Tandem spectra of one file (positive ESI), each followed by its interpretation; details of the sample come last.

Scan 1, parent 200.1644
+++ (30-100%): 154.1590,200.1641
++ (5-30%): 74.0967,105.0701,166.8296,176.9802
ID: [M+H]+ of C11H21NO2; a weak lead is 1-hexylpyrrolidine-2-carboxylic acid, CCCCCCN1CCCC1C(=O)O or something close to it. Likely class: Carboxylic acids and derivatives. Confidence 0.60. Observed at 135 s.
Annotated peaks: m/z 200.1641 C11H22NO2+ precursor; m/z 154.1590 C10H20N+ loss of CH2O2; m/z 105.0701 C8H9+ loss of C3H13NO2; m/z 74.0967 C4H12N+ loss of C7H10O2
Possible structures for C11H21NO2 [M+H]+ (probability): 1-hexylpyrrolidine-2-carboxylic acid, CCCCCCN1CCCC1C(=O)O, p=13%; 6-pentylpiperidine-2-carboxylic acid, CCCCCC1CCCC(C(=O)O)N1, p=6%; 1-pentylpiperidine-2-carboxylic acid, CCCCCN1CCCCC1C(=O)O (in silico), p=3%; not listed, p=78%

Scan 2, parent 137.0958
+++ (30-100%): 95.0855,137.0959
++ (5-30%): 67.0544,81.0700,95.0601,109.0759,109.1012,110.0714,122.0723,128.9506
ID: The ion is C9H13O+. Observed at 537 s.

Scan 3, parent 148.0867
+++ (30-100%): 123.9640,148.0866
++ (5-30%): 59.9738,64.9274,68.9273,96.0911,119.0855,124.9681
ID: Best ion formula, uncertain: C8H10N3+. The call may need more than this one scan. Observed at 641 s.

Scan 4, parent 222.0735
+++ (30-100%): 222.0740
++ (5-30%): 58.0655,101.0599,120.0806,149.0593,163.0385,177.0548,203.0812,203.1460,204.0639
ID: Best ion formula, uncertain: C9H13NNaO4+. This scan alone may not settle the call. Confidence 0.70. Observed at 37 s.
Annotated peaks: m/z 222.0740 C9H13NNaO4+ precursor; m/z 204.0639 C9H11NNaO3+ loss of H2O; m/z 163.0385 C9H7O3+ loss of H6NNaO; m/z 149.0593 C9H9O2+ loss of H4NNaO2; m/z 120.0806 C8H10N+ loss of CH3NaO4; m/z 101.0599 C5H9O2+ loss of C4H4NNaO2; m/z 58.0655 C3H8N+ loss of C6H5NaO4

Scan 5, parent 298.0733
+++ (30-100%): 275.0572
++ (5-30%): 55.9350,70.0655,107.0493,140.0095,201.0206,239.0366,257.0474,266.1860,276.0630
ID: By mass alone: 107.0493 C7H7O+, 70.0655 C4H8N+. Observed at 222 s.

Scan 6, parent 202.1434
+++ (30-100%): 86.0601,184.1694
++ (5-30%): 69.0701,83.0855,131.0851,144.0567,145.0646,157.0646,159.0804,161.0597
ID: Best ion formula, uncertain: C10H20NO3+. Some main peaks are unassigned, so the spectrum may be mixed. Observed at 184 s.

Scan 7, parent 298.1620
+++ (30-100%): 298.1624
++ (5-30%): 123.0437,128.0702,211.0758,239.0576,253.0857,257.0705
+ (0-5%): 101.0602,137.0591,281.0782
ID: By mass alone: 128.0702 C6H10NO2+. Observed at 161 s.

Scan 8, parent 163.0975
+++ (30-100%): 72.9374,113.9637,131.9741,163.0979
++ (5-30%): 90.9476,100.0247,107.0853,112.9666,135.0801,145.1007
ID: By mass alone: 135.0801 C9H11O+, 107.0853 C8H11+. Observed at 455 s.

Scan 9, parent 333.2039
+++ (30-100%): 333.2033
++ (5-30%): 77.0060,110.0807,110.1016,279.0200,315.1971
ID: The ion is C18H30NaO4+. Another ion of the same compound would help confirm this. Observed at 267 s.

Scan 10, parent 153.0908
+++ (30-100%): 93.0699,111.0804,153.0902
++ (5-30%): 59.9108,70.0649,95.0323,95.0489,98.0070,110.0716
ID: Mass differences fit C2H2O to 111.0804, C2H4O2 to 93.0699. By mass alone: 111.0804 C7H11O+, 110.0716 C5H8N3+, 95.0489 C6H7O+, 93.0699 C7H9+. Observed at 546 s.

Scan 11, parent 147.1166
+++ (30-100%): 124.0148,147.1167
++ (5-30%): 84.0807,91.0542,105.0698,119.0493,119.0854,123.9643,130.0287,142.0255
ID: The ion is C11H15+. This scan alone may not settle the call. Some main peaks are unassigned, so the spectrum may be mixed. Observed at 193 s.

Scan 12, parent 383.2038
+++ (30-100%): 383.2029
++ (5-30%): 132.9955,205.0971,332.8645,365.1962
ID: Best ion formula, uncertain: C18H32NaO7+. Another ion of the same compound would help confirm this. Observed at 173 s.

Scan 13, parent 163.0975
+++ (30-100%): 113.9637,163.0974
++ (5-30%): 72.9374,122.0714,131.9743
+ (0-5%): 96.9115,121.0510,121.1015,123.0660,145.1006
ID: Best ion formula, uncertain: C8H11N4+. The call may need more than this one scan. Observed at 534 s.

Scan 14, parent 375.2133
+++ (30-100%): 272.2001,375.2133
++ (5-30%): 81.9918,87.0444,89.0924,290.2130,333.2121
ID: Best ion formula, uncertain: C20H32NaO5+. Another ion of the same compound would help confirm this. Observed at 246 s.

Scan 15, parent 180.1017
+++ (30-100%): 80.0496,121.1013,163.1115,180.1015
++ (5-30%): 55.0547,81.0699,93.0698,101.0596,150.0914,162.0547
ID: The ion is C10H14NO2+. Confidence 1.00. Observed at 154 s.
Annotated peaks: m/z 180.1015 C10H14NO2+ precursor; m/z 150.0914 C9H12NO+ loss of CH2O; m/z 121.1013 C9H13+ loss of CHNO2; m/z 101.0596 C5H9O2+ loss of C5H5N; m/z 93.0698 C7H9+ loss of C3H5NO2; m/z 81.0699 C6H9+ loss of C4H5NO2; m/z 80.0496 C5H6N+ loss of C5H8O2; m/z 55.0547 C4H7+ loss of C6H7NO2

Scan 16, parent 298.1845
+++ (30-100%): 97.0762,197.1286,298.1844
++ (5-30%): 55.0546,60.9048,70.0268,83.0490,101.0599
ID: By mass alone: 101.0599 C5H9O2+, 97.0762 C5H9N2+, 83.0490 C5H7O+, 55.0546 C4H7+. Observed at 117 s.

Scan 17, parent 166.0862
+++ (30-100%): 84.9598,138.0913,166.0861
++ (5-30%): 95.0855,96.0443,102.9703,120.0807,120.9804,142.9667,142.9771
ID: The ion is C9H12NO2+. Observed at 96 s.

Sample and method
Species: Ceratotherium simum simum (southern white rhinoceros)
Acquired on: Q Exactive
Preparation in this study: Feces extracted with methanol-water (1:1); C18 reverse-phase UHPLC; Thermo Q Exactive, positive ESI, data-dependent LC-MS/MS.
Health: healthy
Latitude and longitude as deposited: 32.88 N, 117.23 W
Extract: methanol-water (1:1)
Setting: zoo
Sex: female
Material: feces
Method: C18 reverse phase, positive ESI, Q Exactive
Dataset: SD Zoo - Rhino fecal samples 2019
